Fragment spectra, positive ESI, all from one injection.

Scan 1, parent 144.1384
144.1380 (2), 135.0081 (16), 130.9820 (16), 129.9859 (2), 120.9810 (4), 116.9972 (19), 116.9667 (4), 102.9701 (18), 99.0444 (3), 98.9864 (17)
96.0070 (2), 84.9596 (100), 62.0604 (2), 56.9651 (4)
Ion formula probably C8H18NO+. The call may need more than this one scan. Some main peaks are unassigned, so the spectrum may be mixed. RT = 201 s

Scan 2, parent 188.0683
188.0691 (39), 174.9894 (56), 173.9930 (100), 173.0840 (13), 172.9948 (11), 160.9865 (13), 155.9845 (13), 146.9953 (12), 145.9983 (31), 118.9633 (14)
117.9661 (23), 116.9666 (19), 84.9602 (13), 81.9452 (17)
Ion formula probably C9H11NNaO2+. This ion alone may not settle the call. Some main peaks are unassigned, so the spectrum may be mixed. RT = 201 s

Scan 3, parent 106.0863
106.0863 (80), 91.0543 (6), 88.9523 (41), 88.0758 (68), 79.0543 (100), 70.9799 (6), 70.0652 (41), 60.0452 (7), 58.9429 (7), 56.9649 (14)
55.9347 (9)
Composition C4H12NO2+; not identified further. This ion alone may not settle the call. RT = 202 s

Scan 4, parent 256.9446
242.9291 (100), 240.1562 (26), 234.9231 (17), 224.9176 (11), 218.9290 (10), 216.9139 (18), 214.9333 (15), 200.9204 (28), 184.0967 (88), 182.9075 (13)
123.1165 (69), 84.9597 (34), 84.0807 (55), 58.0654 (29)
Reads as inorganic or metal-containing ion. Estimated probability 0.80. RT = 202 s

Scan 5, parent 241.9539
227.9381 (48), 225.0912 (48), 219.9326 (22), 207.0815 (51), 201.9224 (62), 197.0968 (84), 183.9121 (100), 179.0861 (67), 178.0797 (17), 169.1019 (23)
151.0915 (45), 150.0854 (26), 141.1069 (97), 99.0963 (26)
Reads as inorganic or metal-containing ion. This scan alone may not settle the call. Estimated probability 0.78. RT = 203 s

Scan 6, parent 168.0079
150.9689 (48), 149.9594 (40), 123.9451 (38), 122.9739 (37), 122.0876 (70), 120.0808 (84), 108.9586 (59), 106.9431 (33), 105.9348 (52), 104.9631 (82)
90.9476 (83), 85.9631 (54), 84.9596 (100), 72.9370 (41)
Reads as inorganic or metal-containing ion. Estimated probability 0.80. RT = 203 s

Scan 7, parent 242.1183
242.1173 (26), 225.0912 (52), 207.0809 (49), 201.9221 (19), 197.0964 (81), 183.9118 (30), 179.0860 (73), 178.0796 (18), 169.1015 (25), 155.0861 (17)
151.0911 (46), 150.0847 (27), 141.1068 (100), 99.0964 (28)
Mass differences fit NH3 to 225.0912, H2O + NH3 to 207.0809, CH3NO to 197.0964. No formula scored well. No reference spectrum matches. RT = 203 s

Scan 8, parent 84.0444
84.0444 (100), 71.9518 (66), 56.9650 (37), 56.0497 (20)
Composition C4H6NO+; not identified further. This ion alone may not settle the call. RT = 204 s

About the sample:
Organism or sample type: Mus musculus
MS platform: Q Exactive HF
Study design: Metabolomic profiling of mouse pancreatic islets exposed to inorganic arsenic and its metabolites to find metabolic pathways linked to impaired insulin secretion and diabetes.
Material: pancreatic islets
Dataset: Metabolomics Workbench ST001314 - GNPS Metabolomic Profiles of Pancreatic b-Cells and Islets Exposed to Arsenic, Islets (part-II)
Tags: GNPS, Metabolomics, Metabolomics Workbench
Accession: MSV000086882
